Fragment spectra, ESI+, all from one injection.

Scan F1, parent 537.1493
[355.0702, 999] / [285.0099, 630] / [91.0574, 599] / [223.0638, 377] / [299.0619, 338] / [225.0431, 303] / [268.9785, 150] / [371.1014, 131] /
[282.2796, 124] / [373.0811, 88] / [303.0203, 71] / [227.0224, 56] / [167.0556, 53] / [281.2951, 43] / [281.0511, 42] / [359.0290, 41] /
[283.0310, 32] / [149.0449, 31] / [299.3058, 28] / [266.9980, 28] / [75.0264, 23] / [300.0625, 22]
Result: Reads as siloxane background ion. Observed at 6.5 min.

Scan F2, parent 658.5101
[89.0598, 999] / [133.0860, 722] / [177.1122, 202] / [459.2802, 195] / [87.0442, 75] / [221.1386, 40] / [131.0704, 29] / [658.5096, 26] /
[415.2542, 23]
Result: Likely formula C33H68O11 ([M+NH4]+, ion C33H72NO11+). Class: Organooxygen compounds. Observed at 6.4 min.
Structure candidates for C33H68O11 [M+NH4]+, most likely first: C13-Alcohol-10-ethoxylate, CCCCCCCCCCCCCOCCOCCOCCOCCOCCOCCOCCOCCOCCOCCO (0.23); CCCCCCCCCCCC(C)OCCOCCOCCOCCOCCOCCOCCOCCOCCOCCO (0.20); CC(C)CCCCCCCCCCOCCOCCOCCOCCOCCOCCOCCOCCOCCOCCO (0.05); none of these (0.52)
Peaks: 658.5096 C33H72NO11+ precursor; 459.2802 C20H43O11+; 221.1386 C10H21O5+; 177.1122 C8H17O4+; 89.0598 C4H9O2+; 87.0442 C4H7O2+

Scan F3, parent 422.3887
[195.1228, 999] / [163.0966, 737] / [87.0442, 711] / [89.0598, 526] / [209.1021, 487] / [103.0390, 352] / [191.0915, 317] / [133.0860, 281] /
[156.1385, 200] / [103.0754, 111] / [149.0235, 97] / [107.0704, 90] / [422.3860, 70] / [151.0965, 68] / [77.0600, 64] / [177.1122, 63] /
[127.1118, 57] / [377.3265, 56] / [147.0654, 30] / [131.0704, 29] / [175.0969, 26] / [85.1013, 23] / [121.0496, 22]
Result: Small ions: 156.1385 C9H18NO+, 127.1118 C8H15O+, 107.0704 C4H11O3+, 103.0754 C5H11O2+, 103.0390 C4H7O3+, 89.0598 C4H9O2+, 87.0442 C4H7O2+, 77.0600 C3H9O2+. Often a marker: 89.0598 (polyethylene glycol unit); isomers are possible. Observed at 6.5 min.

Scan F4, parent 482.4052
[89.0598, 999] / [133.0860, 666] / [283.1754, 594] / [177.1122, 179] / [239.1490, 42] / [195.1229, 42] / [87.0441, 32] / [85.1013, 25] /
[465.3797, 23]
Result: Likely formula C25H52O7 ([M+NH4]+, ion C25H56NO7+). Observed at 6.5 min.
Structure candidates for C25H52O7 [M+NH4]+, most likely first: CCCCCCCCCCCCCOCCOCCOCCOCCOCCOCCO (0.27); CCCCCCCCCCCC(C)OCCOCCOCCOCCOCCOCCO (in silico) (0.08); none of these (0.65)
Peaks: 283.1754 C12H27O7+; 239.1490 C10H23O6+; 195.1229 C8H19O5+

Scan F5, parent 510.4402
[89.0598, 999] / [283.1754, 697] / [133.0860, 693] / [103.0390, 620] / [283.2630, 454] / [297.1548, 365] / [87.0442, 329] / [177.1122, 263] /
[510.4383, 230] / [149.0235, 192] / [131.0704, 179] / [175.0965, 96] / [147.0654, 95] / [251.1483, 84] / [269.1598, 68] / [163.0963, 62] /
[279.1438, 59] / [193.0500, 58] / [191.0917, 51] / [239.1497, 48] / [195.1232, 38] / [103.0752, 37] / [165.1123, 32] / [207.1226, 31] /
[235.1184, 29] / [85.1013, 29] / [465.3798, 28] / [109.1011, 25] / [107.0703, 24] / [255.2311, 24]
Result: Small ions: 147.0654 C6H11O4+, 131.0704 C6H11O3+, 103.0390 C4H7O3+, 89.0598 C4H9O2+, 87.0442 C4H7O2+. Often a marker: 89.0598 (polyethylene glycol unit); isomers are possible. Observed at 6.5 min.

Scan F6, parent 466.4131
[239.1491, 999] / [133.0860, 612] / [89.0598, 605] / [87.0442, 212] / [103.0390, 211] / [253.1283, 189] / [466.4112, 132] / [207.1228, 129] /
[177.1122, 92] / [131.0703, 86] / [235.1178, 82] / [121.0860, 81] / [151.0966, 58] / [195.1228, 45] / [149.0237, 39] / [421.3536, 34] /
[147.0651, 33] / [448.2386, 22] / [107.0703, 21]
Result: [M+NH4]+ of C25H52O6; a weak lead is CCCCCCCCCCCCCCCOCCOCCOCCOCCOCCO or something close to it. Observed at 6.5 min.
Structure candidates for C25H52O6 [M+NH4]+, most likely first: CCCCCCCCCCCCCCCOCCOCCOCCOCCOCCO (0.51); none of these (0.49)
Peaks: 466.4112 C25H56NO6+ precursor; 239.1491 C10H23O6+; 207.1228 C9H19O5+; 195.1228 C8H19O5+; 151.0966 C6H15O4+; 131.0703 C6H11O3+; 121.0860 C5H13O3+; 103.0390 C4H7O3+; 87.0442 C4H7O2+

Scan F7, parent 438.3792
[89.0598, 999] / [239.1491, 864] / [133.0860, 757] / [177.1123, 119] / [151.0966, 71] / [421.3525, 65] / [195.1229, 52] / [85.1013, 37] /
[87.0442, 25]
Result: Likely formula C23H48O6 ([M+NH4]+, ion C23H52NO6+). Class: Organooxygen compounds. Observed at 6.5 min.
Structure candidates for C23H48O6 [M+NH4]+, most likely first: 2-[2-[2-[2-(2-tridecoxyethoxy)ethoxy]ethoxy]ethoxy]ethanol, CCCCCCCCCCCCCOCCOCCOCCOCCOCCO (0.20); CCCCCCCCCCCC(C)OCCOCCOCCOCCOCCO (in silico) (0.11); none of these (0.69)
Peaks: 421.3525 C23H49O6+ loss of NH3; 239.1491 C10H23O6+; 195.1229 C8H19O5+; 151.0966 C6H15O4+

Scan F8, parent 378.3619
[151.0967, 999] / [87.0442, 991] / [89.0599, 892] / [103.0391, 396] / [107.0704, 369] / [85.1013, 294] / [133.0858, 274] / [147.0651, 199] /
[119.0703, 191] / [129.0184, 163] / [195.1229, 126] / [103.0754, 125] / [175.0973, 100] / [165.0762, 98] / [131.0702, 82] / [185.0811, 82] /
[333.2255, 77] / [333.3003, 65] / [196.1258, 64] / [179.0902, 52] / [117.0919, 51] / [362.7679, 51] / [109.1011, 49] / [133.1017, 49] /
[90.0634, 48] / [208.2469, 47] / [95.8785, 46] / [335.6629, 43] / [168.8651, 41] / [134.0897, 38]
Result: Small ions: 151.0967 C6H15O4+, 131.0702 C6H11O3+, 119.0703 C5H11O3+, 107.0704 C4H11O3+, 103.0754 C5H11O2+, 103.0391 C4H7O3+, 89.0599 C4H9O2+, 87.0442 C4H7O2+, 85.1013 C6H13+. Often a marker: 89.0599 (polyethylene glycol unit); isomers are possible. Observed at 6.6 min.

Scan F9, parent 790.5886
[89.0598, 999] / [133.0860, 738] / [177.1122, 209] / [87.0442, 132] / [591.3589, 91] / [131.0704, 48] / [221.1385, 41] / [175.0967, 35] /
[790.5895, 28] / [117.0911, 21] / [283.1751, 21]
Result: Likely formula C39H80O14 ([M+NH4]+, ion C39H84NO14+). Class: Organooxygen compounds. Observed at 6.4 min.
Structure candidates for C39H80O14 [M+NH4]+, most likely first: CCCCCCCCCCCCCOCCOCCOCCOCCOCCOCCOCCOCCOCCOCCOCCOCCOCCO (0.30); CCCCCCCCCCCC(C)OCCOCCOCCOCCOCCOCCOCCOCCOCCOCCOCCOCCOCCO (in silico) (0.04); CC(C)CCCCCCCCCCOCCOCCOCCOCCOCCOCCOCCOCCOCCOCCOCCOCCOCCO (0.04); none of these (0.62)
Peaks: 790.5895 C39H84NO14+ precursor; 591.3589 C26H55O14+; 221.1385 C10H21O5+; 177.1122 C8H17O4+; 131.0704 C6H11O3+; 89.0598 C4H9O2+; 87.0442 C4H7O2+

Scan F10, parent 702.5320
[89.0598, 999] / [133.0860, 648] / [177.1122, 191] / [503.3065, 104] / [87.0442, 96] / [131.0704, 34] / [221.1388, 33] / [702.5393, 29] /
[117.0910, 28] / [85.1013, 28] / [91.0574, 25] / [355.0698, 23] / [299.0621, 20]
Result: Tentative composition C35H76NO12+. Observed at 6.5 min.
Structure candidates for C35H72O12 [M+NH4]+, most likely first: CCCCCCCCCCCCCOCCOCCOCCOCCOCCOCCOCCOCCOCCOCCOCCO (0.41); none of these (0.59)
Peaks: 702.5393 C35H76NO12+ precursor; 503.3065 C22H47O12+; 177.1122 C8H17O4+; 89.0598 C4H9O2+; 87.0442 C4H7O2+

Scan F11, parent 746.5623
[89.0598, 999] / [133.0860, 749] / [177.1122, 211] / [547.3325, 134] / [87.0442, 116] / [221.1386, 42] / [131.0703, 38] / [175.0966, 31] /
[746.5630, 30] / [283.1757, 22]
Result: Tentative composition C37H80NO13+. Class: Organooxygen compounds. Observed at 6.4 min.
Structure candidates for C37H76O13 [M+NH4]+, most likely first: CCCCCCCCCCCCCOCCOCCOCCOCCOCCOCCOCCOCCOCCOCCOCCOCCO (0.16); CCCCCCCCCCCC(C)OCCOCCOCCOCCOCCOCCOCCOCCOCCOCCOCCOCCO (in silico) (0.06); none of these (0.78)
Peaks: 746.5630 C37H80NO13+ precursor; 547.3325 C24H51O13+; 221.1386 C10H21O5+; 177.1122 C8H17O4+; 89.0598 C4H9O2+; 87.0442 C4H7O2+

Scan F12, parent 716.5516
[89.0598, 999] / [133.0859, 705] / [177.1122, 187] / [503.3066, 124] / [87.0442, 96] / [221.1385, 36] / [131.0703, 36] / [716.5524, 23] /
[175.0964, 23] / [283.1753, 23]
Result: Likely formula C36H74O12 ([M+NH4]+, ion C36H78NO12+). Class: Organooxygen compounds. Observed at 6.6 min.
Structure candidates for C36H74O12 [M+NH4]+, most likely first: CCCCCCCCCCCCCCOCCOCCOCCOCCOCCOCCOCCOCCOCCOCCOCCO (0.46); none of these (0.54)
Peaks: 716.5524 C36H78NO12+ precursor; 503.3066 C22H47O12+; 177.1122 C8H17O4+; 89.0598 C4H9O2+; 87.0442 C4H7O2+

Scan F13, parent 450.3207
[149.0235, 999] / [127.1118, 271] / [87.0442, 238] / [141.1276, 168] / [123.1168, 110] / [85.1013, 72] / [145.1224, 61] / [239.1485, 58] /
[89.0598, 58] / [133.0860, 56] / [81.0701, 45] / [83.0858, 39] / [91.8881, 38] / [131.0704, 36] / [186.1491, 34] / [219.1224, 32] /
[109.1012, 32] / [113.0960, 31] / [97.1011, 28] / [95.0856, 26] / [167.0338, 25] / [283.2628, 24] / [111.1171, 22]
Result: Tentative composition C26H44NO5+. A better scan would help confirm this. Observed at 6.4 min.
Peaks: 149.0235 C8H5O3+; 145.1224 C8H17O2+; 141.1276 C9H17O+; 127.1118 C8H15O+; 123.1168 C9H15+; 87.0442 C4H7O2+; 85.1013 C6H13+; 81.0701 C6H9+

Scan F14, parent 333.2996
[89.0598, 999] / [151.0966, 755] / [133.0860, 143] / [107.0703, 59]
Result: [M+H]+ of C19H40O4; probably 2-[2-(2-tridecoxyethoxy)ethoxy]ethanol, CCCCCCCCCCCCCOCCOCCOCCO or a near isomer. Observed at 6.5 min.
Structure candidates for C19H40O4 [M+H]+, most likely first: 2-[2-(2-tridecoxyethoxy)ethoxy]ethanol, CCCCCCCCCCCCCOCCOCCOCCO (0.70); none of these (0.30)
Peaks: 151.0966 C6H15O4+; 107.0703 C4H11O3+

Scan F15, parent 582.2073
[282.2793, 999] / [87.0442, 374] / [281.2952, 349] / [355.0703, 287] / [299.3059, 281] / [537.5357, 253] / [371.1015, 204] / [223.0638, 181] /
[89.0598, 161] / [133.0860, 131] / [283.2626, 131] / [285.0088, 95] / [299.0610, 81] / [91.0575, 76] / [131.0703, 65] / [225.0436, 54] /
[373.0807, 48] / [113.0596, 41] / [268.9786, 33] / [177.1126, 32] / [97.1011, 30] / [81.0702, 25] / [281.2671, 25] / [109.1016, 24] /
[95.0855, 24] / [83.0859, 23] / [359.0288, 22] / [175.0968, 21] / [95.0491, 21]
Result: Reads as siloxane background ion. Observed at 6.5 min.

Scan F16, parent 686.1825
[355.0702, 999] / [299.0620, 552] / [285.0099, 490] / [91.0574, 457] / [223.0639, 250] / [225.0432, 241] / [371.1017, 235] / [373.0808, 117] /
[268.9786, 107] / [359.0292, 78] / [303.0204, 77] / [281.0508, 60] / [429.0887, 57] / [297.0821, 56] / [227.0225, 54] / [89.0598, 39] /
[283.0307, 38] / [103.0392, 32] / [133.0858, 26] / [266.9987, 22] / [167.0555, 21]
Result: Reads as siloxane background ion. Observed at 6.6 min.

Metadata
Instrument: Q Exactive
Study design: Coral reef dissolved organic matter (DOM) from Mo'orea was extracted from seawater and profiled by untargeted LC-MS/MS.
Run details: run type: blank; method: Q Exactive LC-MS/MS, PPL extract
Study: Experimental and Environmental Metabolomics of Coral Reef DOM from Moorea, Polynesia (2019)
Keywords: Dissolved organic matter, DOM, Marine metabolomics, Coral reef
